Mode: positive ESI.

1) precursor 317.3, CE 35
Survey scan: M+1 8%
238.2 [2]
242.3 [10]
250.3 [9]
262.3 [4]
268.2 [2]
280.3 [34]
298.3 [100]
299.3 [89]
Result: Ion formula probably C18H38NO3+. The selected precursor is its M+1 isotope peak. Eluted at 2027 s.

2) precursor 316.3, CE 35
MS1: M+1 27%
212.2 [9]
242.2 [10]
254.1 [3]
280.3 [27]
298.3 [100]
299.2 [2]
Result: Ion formula probably C18H38NO3+. This scan alone may not settle the call. Eluted at 2028 s.

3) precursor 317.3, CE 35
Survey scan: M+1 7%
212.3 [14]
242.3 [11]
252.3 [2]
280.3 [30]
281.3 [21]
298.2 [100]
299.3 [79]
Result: Ion formula probably C18H38NO3+. The selected precursor is its M+1 isotope peak. Eluted at 2028 s.

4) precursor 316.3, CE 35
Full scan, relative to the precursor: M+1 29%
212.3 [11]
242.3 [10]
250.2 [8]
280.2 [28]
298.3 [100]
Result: Ion formula probably C18H38NO3+. This scan alone may not settle the call. Eluted at 2030 s.

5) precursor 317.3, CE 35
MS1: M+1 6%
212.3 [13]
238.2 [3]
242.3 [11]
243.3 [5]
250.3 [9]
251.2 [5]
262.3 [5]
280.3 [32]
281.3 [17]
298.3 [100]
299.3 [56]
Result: Ion formula probably C18H38NO3+. The selected precursor is its M+1 isotope peak. Eluted at 2030 s.

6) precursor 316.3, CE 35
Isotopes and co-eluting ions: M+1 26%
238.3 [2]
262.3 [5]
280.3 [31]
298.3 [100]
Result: Composition C18H38NO3+; not identified further. This scan alone may not settle the call. Eluted at 2031 s.

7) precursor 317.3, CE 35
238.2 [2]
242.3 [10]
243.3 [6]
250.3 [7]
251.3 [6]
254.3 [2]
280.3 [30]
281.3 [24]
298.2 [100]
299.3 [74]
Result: Ion formula probably C18H38NO3+. The selected precursor is its M+1 isotope peak. Eluted at 2031 s.

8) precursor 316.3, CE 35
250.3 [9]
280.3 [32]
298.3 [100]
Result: Composition C18H38NO3+; not identified further. This scan alone may not settle the call. The spectrum may be mixed. Eluted at 2033 s.

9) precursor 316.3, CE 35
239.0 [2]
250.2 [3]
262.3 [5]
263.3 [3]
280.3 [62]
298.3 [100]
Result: Composition C18H38NO3+; not identified further. This scan alone may not settle the call. The spectrum may be mixed. Eluted at 2042 s.
Candidates for C18H37NO3 [M+H]+, with the chance of each: 0.26 Prosopine, CC(O)CCCCCCCCCCC1CCC(O)C(CO)N1; 0.74 not listed

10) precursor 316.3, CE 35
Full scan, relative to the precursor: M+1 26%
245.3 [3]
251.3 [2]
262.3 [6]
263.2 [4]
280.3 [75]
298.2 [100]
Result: Composition C18H38NO3+; not identified further. This scan alone may not settle the call. Eluted at 2043 s.

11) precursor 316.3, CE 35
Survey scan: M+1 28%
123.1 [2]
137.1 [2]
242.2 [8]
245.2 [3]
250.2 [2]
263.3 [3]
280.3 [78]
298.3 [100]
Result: Composition C18H38NO3+; not identified further. This scan alone may not settle the call. Eluted at 2045 s.

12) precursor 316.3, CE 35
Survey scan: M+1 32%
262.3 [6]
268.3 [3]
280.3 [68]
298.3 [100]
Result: Composition C18H38NO3+; not identified further. This scan alone may not settle the call. Eluted at 2046 s.

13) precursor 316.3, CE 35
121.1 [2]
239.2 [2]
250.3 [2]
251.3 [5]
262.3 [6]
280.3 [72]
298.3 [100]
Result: Composition C18H38NO3+; not identified further. This scan alone may not settle the call. The spectrum may be mixed. Eluted at 2048 s.

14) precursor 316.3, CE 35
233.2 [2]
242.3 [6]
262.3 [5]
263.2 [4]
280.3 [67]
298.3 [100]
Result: Composition C18H38NO3+; not identified further. This scan alone may not settle the call. The spectrum may be mixed. Eluted at 2050 s.

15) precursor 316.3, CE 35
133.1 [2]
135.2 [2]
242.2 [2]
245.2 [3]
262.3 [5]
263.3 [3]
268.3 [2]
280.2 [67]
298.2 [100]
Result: Ion formula probably C18H38NO3+. This scan alone may not settle the call. The spectrum may be mixed. Eluted at 2067 s.

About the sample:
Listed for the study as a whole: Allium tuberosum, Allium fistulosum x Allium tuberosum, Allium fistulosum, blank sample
Mass spectrometer: LTQ-FT (Thermo Fisher Scientific)
Run details: tissue: leaf; organism: Allium fistulosum; cultivar: Nissatonegi
Study: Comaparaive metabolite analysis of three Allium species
